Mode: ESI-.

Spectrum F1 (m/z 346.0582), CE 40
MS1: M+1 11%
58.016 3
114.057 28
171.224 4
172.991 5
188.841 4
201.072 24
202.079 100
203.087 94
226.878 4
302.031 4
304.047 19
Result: Tentative formulas, best first: C17H16NO3S2- 0.12. Neutral losses: C2H2O to 304.047. Low-mass fragments fit 114.057 C5H8NO2-. Eluted at 195 s.

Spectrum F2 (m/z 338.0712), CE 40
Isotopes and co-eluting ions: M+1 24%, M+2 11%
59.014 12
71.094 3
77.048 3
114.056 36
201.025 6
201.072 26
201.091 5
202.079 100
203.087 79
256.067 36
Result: Tentative formulas, best first: C17H18Cl2NO2- 0.08. Low-mass fragments fit 114.056 C5H8NO2-, 59.014 C2H3O2-. Eluted at 195 s.

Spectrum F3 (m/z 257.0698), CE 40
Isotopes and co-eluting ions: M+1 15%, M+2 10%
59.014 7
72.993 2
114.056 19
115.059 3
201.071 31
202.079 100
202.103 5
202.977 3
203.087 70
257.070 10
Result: Low-mass fragments fit 114.056 C5H8NO2-, 59.014 C2H3O2-. Eluted at 196 s.

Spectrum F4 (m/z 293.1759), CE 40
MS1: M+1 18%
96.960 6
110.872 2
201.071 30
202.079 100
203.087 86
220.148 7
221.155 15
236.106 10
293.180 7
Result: Best ion formula, uncertain: C17H25O4-. Some main peaks are unassigned, so the spectrum may be mixed. Eluted at 197 s.

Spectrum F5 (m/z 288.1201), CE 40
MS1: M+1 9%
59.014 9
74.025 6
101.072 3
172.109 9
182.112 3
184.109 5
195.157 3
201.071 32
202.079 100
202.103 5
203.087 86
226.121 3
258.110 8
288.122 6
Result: Low-mass fragments fit 172.109 C7H14N3O2-, 74.025 C2H4NO2-, 59.014 C2H3O2-. Eluted at 197 s.

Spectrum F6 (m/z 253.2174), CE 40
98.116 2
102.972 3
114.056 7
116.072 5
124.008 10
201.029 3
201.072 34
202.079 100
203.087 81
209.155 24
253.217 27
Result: C16H29O2-; most likely C16H30O2 as [M-H]-. No structure assigned. Some main peaks are unassigned, so the spectrum may be mixed. The spectrum may be mixed. Eluted at 197 s.

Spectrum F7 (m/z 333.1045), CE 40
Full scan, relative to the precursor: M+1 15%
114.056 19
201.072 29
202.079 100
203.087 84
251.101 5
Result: Tentative formulas, best first: C20H14FN2O2- 0.51. Top candidate: [M-H]- of C20H15FN2O2. Low-mass fragments fit 114.056 C5H8NO2-. Eluted at 197 s.

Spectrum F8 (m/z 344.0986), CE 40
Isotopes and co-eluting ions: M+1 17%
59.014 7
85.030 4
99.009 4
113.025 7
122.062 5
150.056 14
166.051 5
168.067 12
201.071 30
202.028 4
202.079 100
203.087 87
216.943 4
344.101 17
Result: Neutral losses: C6H8O6 to 168.067. Low-mass fragments fit 168.067 C8H10NO3-, 122.062 C7H8NO-, 113.025 C5H5O3-, 59.014 C2H3O2-. Eluted at 198 s.

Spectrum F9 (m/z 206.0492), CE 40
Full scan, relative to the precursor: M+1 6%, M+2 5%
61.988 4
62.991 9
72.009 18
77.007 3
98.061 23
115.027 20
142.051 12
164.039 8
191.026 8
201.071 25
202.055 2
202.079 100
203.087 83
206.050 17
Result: Low-mass fragments fit 142.051 C6H8NO3-, 98.061 C5H8NO-, 72.009 C2H2NO2-. Eluted at 198 s.

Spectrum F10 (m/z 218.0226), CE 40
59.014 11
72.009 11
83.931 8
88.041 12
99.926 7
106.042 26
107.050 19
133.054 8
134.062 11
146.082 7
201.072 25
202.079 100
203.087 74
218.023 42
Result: Low-mass fragments fit 107.050 C7H7O-, 88.041 C3H6NO2-, 72.009 C2H2NO2-, 59.014 C2H3O2-. The spectrum may be mixed. Eluted at 200 s.

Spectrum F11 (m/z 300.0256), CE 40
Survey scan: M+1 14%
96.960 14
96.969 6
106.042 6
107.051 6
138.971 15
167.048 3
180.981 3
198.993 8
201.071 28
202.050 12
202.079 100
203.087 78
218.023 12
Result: Tentative formulas, best first: C16H11ClNOS- 0.94. Top candidate: [M-H]- of C16H12ClNOS. Eluted at 201 s.

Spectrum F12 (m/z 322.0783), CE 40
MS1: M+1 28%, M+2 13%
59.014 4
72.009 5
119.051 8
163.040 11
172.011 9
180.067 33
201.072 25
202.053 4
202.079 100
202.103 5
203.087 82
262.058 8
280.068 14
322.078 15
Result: Neutral losses: C2H2O to 280.068. Low-mass fragments fit 72.009 C2H2NO2-. Eluted at 201 s.

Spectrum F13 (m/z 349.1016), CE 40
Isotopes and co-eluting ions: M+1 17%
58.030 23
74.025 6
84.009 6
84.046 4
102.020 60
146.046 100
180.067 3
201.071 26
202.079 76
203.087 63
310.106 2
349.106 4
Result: Low-mass fragments fit 146.046 C5H8NO4-, 102.020 C3H4NO3-, 84.009 C3H2NO2-, 74.025 C2H4NO2-, 58.030 C2H4NO-. Eluted at 201 s.

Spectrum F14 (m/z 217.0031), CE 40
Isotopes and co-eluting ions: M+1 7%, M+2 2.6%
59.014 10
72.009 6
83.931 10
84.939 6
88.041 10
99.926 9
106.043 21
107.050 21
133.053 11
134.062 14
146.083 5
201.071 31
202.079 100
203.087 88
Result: Low-mass fragments fit 72.009 C2H2NO2-, 59.014 C2H3O2-. Eluted at 201 s.

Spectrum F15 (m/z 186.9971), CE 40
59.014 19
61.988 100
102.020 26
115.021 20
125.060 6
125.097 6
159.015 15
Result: Unassigned. Eluted at 202 s.

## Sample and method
MS platform: Thermo Orbitrap Exploris 120
Sample metadata: run type: pooled QC; chromatography: HILIC; Atlantis Premier BEH Z-HILIC Column (2.1 × 100 mm, 1.7 μm); material: Tumor cells
Dataset: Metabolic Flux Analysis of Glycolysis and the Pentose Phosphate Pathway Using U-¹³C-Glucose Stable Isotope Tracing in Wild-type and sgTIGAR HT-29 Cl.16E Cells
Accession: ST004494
